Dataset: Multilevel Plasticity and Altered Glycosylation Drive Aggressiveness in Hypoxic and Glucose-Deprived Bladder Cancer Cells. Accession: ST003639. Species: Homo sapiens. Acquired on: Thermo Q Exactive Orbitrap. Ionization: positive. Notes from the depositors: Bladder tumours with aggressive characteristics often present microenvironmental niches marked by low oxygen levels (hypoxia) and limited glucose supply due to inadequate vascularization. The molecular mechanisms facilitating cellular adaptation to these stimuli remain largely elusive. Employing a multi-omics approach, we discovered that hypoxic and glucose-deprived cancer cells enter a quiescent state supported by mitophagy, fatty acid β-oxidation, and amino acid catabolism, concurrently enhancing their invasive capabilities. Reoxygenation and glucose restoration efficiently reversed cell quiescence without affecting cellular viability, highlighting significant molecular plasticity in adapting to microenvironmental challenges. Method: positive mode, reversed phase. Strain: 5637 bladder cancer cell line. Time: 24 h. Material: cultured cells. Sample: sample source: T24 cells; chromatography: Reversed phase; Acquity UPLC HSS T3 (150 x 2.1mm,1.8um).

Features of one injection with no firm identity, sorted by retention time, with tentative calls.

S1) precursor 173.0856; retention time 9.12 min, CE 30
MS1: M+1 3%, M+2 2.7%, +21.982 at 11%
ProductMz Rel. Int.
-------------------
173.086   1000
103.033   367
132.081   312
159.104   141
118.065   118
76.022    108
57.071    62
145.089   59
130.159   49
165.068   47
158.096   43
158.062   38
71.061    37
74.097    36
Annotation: [M+H]+ of C6H12N4S; best candidate, uncertain: 3-N,3-N,5-N,5-N-tetramethyl-1,2,4-thiadiazole-3,5-diamine, CN(C)c1nsc(N(C)C)n1.

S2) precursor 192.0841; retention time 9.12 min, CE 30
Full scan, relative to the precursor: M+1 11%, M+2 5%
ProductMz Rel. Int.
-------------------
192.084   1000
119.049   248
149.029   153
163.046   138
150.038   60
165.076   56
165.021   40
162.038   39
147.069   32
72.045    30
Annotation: Best ion formula, uncertain: C11H14NS+. This spectrum alone may not be enough to confirm it.

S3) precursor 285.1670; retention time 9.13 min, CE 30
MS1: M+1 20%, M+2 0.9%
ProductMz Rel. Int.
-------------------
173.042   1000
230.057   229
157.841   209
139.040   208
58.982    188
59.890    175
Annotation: Candidate ion formulas, none certain: C19H25S+ 0.08.

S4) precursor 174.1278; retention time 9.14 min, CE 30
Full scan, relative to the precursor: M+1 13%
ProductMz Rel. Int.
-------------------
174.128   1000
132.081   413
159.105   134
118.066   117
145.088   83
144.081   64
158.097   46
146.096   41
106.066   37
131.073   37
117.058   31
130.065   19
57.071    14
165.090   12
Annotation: [M+H]+ of C12H15N, probably 2,2,4-Trimethyl-1,2-dihydroquinoline, CC1=CC(C)(C)Nc2ccccc21.
Possible structures for C12H15N [M+H]+ (probability): 2,2,4-Trimethyl-1,2-dihydroquinoline, CC1=CC(C)(C)Nc2ccccc21 0.88; something else 0.12
Peak formulas, by exact mass: 174.128 C12H16N+ precursor; 159.105 C11H13N+•; 158.097 C11H12N+ (loss of CH4); 146.096 C10H12N+ (loss of C2H4); 145.088 C10H11N+•; 144.081 C10H10N+ (loss of C2H6); 132.081 C9H10N+ (loss of C3H6); 130.065 C9H8N+ (loss of C3H8); 118.066 C8H8N+ (loss of C4H8); 106.066 C7H8N+ (loss of C5H8)

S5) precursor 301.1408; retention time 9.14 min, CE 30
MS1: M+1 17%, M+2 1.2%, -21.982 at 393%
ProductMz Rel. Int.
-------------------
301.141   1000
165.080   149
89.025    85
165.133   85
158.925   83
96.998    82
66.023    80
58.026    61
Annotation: Best ion formula, uncertain: C16H22NaO4+. This scan alone may not settle the call.

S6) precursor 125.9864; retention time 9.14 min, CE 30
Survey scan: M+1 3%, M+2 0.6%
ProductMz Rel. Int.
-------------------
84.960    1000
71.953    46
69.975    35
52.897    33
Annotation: Reads as inorganic or metal-containing ion.

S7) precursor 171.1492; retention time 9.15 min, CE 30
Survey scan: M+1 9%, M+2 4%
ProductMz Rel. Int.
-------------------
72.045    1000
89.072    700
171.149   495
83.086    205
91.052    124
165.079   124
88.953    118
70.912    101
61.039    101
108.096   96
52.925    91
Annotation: [M+H]+ of C9H18N2O; best candidate, uncertain: 3-Cyclohexyl-1,1-dimethylurea, CN(C)C(=O)NC1CCCCC1. This scan alone may not settle the call.
Possible structures for C9H18N2O [M+H]+ (probability): 3-Cyclohexyl-1,1-dimethylurea, CN(C)C(=O)NC1CCCCC1 0.52; something else 0.48
Peak formulas, by exact mass: 171.149 C9H19N2O+ precursor; 89.072 C3H9N2O+ (loss of C6H10); 83.086 C6H11+ (loss of C3H8N2O); 72.045 C3H6NO+ (loss of C6H13N)

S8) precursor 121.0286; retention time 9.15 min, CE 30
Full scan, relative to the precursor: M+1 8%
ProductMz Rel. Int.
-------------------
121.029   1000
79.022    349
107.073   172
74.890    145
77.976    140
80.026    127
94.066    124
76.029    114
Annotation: Best ion formula, uncertain: C7H5O2+. This scan alone may not settle the call.

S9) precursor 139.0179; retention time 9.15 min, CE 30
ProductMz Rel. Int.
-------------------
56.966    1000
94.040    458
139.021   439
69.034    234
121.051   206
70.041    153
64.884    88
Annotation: Unknown. The spectrum may be mixed.

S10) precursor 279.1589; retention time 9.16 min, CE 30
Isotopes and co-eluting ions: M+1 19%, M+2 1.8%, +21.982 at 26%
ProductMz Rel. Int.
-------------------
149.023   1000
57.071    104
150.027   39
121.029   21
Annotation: Tentatively Dibutyl phthalate, CCCCOC(=O)c1ccccc1C(=O)OCCCC or a related isomer (C16H22O4, [M+H]+).
Possible structures for C16H22O4 [M+H]+ (probability): Dibutyl phthalate, CCCCOC(=O)c1ccccc1C(=O)OCCCC 0.68; Diisobutyl phthalate, CC(C)COC(=O)c1ccccc1C(=O)OCC(C)C 0.09; something else 0.23
Peak formulas, by exact mass: 149.023 C8H5O3+ (loss of C8H18O); 57.071 C4H9+

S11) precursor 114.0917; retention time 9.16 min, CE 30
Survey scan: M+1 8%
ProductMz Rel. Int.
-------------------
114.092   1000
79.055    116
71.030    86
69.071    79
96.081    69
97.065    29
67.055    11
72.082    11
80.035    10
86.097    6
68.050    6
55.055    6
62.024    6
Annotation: [M+H]+ of C6H11NO; best candidate, uncertain: Caprolactam, OC1=NCCCCC1.
Possible structures (probability): Caprolactam, OC1=NCCCCC1 as [M+H]+ 0.67; Aminocaproic acid, NCCCCCC(=O)O as [M+H-H2O]+ 0.04; something else 0.29
Peak formulas, by exact mass: 114.092 C6H12NO+ precursor; 97.065 C6H9O+ (loss of NH3); 96.081 C6H10N+ (loss of H2O); 86.097 C5H12N+ (loss of CO); 79.055 C6H7+ (loss of H2O + NH3); 72.082 C4H10N+ (loss of C2H2O); 69.071 C5H9+ (loss of CH3NO); 68.050 C4H6N+ (loss of C2H6O); 67.055 C5H7+ (loss of CH5NO); 55.055 C4H7+ (loss of C2H5NO)

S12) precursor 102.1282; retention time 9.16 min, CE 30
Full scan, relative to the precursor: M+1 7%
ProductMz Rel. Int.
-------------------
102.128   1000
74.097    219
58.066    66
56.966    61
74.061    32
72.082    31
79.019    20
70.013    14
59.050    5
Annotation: [M+H]+ of C6H15N, probably Triethylamine, CCN(CC)CC.
Possible structures for C6H15N [M+H]+ (probability): Triethylamine, CCN(CC)CC 0.74; something else 0.26
Peak formulas, by exact mass: 102.128 C6H16N+ precursor; 74.097 C4H12N+ (loss of C2H4); 72.082 C4H10N+ (loss of C2H6); 58.066 C3H8N+ (loss of C3H8)

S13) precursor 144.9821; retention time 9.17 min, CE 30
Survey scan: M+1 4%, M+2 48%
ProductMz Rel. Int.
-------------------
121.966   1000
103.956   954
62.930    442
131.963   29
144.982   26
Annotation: Reads as inorganic or metal-containing ion.

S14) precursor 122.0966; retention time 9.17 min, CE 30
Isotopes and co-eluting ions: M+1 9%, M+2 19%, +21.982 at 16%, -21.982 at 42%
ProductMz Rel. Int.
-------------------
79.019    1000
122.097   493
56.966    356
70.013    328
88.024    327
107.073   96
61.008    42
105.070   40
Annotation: The ion is C8H12N+. This scan alone may not settle the call. Much of the strong signal is not assigned to this ion.

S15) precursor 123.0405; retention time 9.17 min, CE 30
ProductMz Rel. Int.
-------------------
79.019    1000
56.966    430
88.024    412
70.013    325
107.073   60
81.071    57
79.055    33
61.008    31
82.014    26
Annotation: Likely magnesium adduct ion: MgC4H7N2O+. The spectrum may be mixed.

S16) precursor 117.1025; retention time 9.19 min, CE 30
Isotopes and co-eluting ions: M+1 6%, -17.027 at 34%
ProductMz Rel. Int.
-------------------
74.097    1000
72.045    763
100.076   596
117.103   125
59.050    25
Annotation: [M+H]+ of C5H12N2O, probably 1,1-diethylurea, CCN(CC)C(N)=O. Likely class: Organic carbonic acids and derivatives.
Possible structures for C5H12N2O [M+H]+ (probability): 1,1-diethylurea, CCN(CC)C(N)=O 0.75; something else 0.25
Peak formulas, by exact mass: 117.103 C5H13N2O+ precursor; 100.076 C5H10NO+ (loss of NH3); 74.097 C4H12N+ (loss of HNCO); 72.045 C3H6NO+ (loss of C2H7N)

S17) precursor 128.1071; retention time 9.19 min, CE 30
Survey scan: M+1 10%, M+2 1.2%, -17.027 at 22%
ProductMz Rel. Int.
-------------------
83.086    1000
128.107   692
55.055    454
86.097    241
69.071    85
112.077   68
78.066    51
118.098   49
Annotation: [M+H]+ of C7H13NO; best candidate, uncertain: N-Cyclohexylformamide, O=CNC1CCCCC1.
Possible structures for C7H13NO [M+H]+ (probability): N-Cyclohexylformamide, O=CNC1CCCCC1 0.54; Cyclohexanecarboxamide, NC(=O)C1CCCCC1 0.04; something else 0.42
Peak formulas, by exact mass: 128.107 C7H14NO+ precursor; 112.077 C6H10NO+ (loss of CH4); 86.097 C5H12N+ (loss of C2H2O); 83.086 C6H11+ (loss of CH3NO); 69.071 C5H9+ (loss of C2H5NO); 55.055 C4H7+ (loss of C3H7NO)

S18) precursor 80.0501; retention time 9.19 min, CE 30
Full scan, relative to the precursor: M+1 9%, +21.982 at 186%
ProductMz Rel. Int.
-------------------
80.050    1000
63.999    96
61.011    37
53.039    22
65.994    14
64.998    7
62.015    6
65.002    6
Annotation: Losses from the precursor: HCN to 53.039. Low-mass fragments fit 53.039 C4H5+.

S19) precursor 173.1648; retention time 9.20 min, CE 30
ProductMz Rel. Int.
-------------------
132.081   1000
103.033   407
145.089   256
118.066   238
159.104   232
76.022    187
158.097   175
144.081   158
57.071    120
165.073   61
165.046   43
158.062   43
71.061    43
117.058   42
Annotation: Low-mass fragments fit 57.071 C4H9+. The spectrum may be mixed.

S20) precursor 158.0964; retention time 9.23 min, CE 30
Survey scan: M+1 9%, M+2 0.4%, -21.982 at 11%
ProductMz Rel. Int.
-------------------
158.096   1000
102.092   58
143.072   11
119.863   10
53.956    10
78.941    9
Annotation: Best ion formula, uncertain: C11H12N+. This scan alone may not settle the call.

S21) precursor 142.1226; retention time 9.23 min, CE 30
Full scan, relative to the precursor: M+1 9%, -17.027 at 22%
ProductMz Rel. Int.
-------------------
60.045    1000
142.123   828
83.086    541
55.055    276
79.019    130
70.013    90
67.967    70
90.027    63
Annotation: Ion C8H16NO+, likely [M+H]+ of C8H15NO; structure open.
Possible structures for C8H15NO [M+H]+ (probability): N-Cyclohexylacetamide, CC(=O)NC1CCCCC1 0.47; something else 0.53
Peak formulas, by exact mass: 142.123 C8H16NO+ precursor; 83.086 C6H11+ (loss of C2H5NO); 60.045 C2H6NO+ (loss of C6H10); 55.055 C4H7+ (loss of C4H9NO)

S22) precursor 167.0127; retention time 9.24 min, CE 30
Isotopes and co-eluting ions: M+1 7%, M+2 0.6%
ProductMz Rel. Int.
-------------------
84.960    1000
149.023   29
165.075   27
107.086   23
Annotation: Reads as inorganic or metal-containing ion. This scan alone may not settle the call.

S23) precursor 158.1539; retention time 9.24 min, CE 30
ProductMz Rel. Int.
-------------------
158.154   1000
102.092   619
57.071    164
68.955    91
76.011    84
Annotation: Ion C9H20NO+, likely [M+H]+ of C9H19NO; structure open. The spectrum may be mixed.
Possible structures for C9H19NO [M+H]+ (probability): N,N-dibutylformamide, CCCCN(C=O)CCCC 0.30; N-tert-butyl-2,2-dimethylpropanamide, CC(C)(C)NC(=O)C(C)(C)C 0.05; something else 0.65
Peak formulas, by exact mass: 158.154 C9H20NO+ precursor; 102.092 C5H12NO+ (loss of C4H8); 57.071 C4H9+ (loss of C5H11NO)

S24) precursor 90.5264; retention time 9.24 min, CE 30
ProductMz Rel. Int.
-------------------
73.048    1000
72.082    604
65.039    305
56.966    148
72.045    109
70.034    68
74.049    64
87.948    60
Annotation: Unassigned.

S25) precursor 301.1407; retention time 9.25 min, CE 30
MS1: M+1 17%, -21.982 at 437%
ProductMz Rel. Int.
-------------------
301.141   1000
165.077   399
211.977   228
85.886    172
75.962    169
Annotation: Best ion formula, uncertain: C16H22NaO4+. This scan alone may not settle the call.

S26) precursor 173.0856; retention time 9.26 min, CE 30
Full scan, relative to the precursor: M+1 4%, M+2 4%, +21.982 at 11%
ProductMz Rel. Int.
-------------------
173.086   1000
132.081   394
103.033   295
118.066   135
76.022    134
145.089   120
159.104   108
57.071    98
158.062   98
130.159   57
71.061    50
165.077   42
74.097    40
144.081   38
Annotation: Best ion formula, uncertain: C6H13N4S+.

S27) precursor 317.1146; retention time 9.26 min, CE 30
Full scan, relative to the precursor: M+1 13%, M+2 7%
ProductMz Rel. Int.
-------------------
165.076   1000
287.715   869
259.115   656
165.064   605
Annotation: The ion is C16H22KO4+. This ion alone may not settle the call. Much of the strong signal is not assigned to this ion.

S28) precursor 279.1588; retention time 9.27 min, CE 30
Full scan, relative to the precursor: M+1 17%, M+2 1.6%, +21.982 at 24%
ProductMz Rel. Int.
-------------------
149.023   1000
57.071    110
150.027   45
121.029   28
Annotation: Tentatively Dibutyl phthalate, CCCCOC(=O)c1ccccc1C(=O)OCCCC or a related isomer (C16H22O4, [M+H]+).
Possible structures for C16H22O4 [M+H]+ (probability): Dibutyl phthalate, CCCCOC(=O)c1ccccc1C(=O)OCCCC 0.68; Diisobutyl phthalate, CC(C)COC(=O)c1ccccc1C(=O)OCC(C)C 0.09; something else 0.23
Peak formulas, by exact mass: 149.023 C8H5O3+ (loss of C8H18O); 57.071 C4H9+

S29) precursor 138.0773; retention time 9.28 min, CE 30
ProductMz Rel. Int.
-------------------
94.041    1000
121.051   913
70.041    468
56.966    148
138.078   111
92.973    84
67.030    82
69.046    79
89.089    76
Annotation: Ion C5H8N5+, likely [M+H]+ of C5H7N5; structure open. The spectrum may be mixed.
Peak formulas, by exact mass: 138.078 C5H8N5+ precursor; 121.051 C5H5N4+ (loss of NH3); 94.041 C4H4N3+ (loss of CH4N2); 69.046 C3H5N2+ (loss of C2H3N3); 67.030 C3H3N2+ (loss of C2H5N3)
